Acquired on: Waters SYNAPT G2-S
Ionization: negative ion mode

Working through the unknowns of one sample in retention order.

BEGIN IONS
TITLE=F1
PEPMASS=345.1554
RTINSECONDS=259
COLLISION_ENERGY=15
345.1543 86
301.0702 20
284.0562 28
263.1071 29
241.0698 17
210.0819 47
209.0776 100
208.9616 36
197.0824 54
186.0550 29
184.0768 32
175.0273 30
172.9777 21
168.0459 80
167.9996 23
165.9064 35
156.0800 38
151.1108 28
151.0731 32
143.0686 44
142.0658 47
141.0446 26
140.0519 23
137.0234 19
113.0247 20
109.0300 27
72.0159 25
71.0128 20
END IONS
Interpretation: Ion formula probably C16H25O8-. This scan alone may not settle the call. Much of the strong signal is not assigned to this ion.

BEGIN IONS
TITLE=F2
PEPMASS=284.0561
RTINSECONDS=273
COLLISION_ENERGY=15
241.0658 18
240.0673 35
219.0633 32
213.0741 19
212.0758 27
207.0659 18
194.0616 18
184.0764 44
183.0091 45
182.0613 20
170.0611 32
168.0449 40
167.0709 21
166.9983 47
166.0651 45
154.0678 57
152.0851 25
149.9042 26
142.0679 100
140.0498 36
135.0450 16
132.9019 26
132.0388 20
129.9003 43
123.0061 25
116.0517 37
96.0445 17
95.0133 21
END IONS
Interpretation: Fragments: 240.0673 C14H10NO3-, 184.0764 C12H10NO-, 168.0449 C11H6NO-, 166.0651 C12H8N-, 140.0498 C10H6N-, 116.0517 C8H6N-. Ion formula probably C15H10NO5-. Much of the strong signal is not assigned to this ion.

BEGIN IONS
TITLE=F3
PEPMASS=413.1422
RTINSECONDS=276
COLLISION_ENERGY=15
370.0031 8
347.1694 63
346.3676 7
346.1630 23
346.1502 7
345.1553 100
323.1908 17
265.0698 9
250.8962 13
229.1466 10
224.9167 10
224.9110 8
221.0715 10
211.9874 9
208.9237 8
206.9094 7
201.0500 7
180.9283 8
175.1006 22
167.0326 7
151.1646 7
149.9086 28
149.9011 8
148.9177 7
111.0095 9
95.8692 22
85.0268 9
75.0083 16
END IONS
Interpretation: Ion formula probably C17H26NaO10-. Another ion of the same compound would help confirm this. Much of the strong signal is not assigned to this ion.

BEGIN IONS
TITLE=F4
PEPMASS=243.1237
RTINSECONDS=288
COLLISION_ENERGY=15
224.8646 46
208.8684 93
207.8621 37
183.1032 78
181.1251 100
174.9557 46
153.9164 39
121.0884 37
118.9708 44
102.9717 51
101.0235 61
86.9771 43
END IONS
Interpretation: Assigned ions: 183.1032 C10H15O3-, 181.1251 C11H17O2-, 121.0884 C5H13O3-, 101.0235 C4H5O3-. Ion formula probably C12H19O5-. Much of the strong signal is not assigned to this ion. The spectrum may be mixed.

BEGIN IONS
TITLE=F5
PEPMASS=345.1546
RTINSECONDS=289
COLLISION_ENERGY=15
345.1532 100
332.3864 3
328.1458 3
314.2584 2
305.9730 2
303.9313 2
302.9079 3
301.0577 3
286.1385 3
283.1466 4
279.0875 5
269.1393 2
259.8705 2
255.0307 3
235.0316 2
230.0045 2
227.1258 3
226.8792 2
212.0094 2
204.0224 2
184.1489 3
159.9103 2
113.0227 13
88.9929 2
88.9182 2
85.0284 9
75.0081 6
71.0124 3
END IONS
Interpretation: Fragment formulas: 279.0875 C14H15O6-, 269.1393 C14H21O5-, 85.0284 C4H5O2-, 75.0081 C2H3O3-. Ion formula probably C16H25O8-.

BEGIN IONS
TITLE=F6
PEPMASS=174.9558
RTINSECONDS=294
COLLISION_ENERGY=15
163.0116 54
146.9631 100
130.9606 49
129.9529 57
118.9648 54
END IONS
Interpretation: Likely inorganic or metal-containing ion. This scan alone may not settle the call. Estimated probability 0.78.

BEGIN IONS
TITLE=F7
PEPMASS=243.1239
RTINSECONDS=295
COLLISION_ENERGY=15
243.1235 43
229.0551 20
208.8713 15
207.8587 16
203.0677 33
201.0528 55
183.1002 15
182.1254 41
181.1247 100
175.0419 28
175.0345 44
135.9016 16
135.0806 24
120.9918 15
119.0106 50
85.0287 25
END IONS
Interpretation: Ion formula probably C12H19O5-. This scan alone may not settle the call. Much of the strong signal is not assigned to this ion.

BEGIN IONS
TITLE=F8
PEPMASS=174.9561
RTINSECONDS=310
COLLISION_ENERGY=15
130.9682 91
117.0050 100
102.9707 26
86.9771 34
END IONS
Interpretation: The ion is CH5O6P2-. This scan alone may not settle the call. Much of the strong signal is not assigned to this ion.

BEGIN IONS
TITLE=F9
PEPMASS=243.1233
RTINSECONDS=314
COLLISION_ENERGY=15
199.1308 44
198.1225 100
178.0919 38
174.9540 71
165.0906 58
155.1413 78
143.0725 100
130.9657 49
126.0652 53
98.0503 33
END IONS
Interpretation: The ion is C12H19O5-. This scan alone may not settle the call. Much of the strong signal is not assigned to this ion.

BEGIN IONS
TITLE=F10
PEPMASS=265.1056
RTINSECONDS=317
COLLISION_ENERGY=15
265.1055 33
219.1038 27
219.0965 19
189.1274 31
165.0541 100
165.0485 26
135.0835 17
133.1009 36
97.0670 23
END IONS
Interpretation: Ion formula probably C12H18NaO5-. Another ion of the same compound would help confirm this. Estimated probability 0.80.

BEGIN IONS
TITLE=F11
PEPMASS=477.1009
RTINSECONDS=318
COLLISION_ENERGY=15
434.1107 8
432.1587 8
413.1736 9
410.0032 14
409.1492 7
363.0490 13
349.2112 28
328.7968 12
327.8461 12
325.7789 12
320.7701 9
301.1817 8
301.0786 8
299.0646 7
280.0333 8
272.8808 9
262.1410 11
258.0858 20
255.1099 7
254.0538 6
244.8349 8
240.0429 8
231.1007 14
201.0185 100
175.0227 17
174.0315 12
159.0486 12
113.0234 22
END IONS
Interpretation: Ion formula probably C22H21O12-. This scan alone may not settle the call.

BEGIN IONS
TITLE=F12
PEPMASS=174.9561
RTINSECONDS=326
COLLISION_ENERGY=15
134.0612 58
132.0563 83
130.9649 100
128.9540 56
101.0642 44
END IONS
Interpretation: The ion is CH5O6P2-. This scan alone may not settle the call. Much of the strong signal is not assigned to this ion.

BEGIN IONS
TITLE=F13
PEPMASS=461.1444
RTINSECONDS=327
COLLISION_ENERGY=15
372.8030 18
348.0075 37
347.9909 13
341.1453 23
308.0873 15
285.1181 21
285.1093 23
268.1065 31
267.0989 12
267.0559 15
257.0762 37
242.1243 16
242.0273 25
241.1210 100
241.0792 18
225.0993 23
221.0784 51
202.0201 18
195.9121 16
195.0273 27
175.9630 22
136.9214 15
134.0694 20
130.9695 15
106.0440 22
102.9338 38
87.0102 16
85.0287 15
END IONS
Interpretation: [M+Na-2H]- of C21H28O10; a weak lead is gamma-CEHC glucuronide, Cc1c(OC2OC(C(=O)O)C(O)C(O)C2O)cc2c(c1C)OC(C)(CCC(=O)O)CC2 or something close to it. Another ion of the same compound would help confirm this. Estimated probability 0.50.

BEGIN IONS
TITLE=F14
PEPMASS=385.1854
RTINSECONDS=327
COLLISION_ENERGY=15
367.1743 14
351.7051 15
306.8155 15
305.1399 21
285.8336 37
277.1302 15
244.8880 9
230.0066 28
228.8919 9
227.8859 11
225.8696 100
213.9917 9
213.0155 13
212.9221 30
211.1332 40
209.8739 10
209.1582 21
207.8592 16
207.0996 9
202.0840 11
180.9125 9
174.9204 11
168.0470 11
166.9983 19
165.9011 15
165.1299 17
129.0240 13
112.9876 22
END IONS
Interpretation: Ion formula probably C17H28F3O6-. Another ion of the same compound would help confirm this. Much of the strong signal is not assigned to this ion. The spectrum may be mixed.

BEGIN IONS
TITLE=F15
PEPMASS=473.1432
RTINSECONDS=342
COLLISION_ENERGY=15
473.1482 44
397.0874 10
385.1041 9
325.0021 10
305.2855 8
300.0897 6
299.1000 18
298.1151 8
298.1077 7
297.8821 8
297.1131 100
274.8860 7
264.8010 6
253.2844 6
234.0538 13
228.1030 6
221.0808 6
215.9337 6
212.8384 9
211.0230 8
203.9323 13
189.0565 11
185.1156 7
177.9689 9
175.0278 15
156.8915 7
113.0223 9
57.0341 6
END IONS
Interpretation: Ion C24H25O10-, likely [M-H]- of C24H26O10; structure open. This scan alone may not settle the call. Estimated probability 0.74.
Ranked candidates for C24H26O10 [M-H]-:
Enterolactone 3''-glucuronide, O=C1OCC(Cc2cccc(OC3OC(C(=O)O)C(O)C(O)C3O)c2)C1Cc1cccc(O)c1, p=0.25
Enterolactone 3'-glucuronide, O=C1OCC(Cc2cccc(O)c2)C1Cc1cccc(OC2OC(C(=O)O)C(O)C(O)C2O)c1, p=0.14
other, p=0.61

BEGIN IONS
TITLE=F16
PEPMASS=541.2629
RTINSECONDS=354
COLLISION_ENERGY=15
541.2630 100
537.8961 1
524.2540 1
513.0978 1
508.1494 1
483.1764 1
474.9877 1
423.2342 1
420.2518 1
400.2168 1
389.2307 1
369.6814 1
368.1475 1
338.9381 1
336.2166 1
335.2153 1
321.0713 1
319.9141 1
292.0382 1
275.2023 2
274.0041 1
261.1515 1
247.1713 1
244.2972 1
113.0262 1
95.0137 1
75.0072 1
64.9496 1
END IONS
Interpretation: Ion formula probably C27H41O11-. This scan alone may not settle the call.

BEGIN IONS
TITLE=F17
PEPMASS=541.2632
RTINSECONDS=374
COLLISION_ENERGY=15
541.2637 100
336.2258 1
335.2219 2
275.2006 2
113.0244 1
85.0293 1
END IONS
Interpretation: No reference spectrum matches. No confident formula.

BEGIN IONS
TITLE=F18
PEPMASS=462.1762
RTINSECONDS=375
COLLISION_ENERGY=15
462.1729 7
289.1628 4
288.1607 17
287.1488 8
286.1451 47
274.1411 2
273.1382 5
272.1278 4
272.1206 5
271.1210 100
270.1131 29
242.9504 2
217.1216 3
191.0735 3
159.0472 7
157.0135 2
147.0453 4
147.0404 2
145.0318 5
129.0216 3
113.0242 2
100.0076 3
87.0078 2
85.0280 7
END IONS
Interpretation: Ion formula probably C23H28NO9-. Estimated probability 0.59.

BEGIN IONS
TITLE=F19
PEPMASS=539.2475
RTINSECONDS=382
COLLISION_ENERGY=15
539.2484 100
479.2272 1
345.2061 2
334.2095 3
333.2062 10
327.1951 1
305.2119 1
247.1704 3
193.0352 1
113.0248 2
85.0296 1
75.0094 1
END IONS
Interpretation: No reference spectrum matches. Formula candidates: C22H39N2O13-, score 0.24.
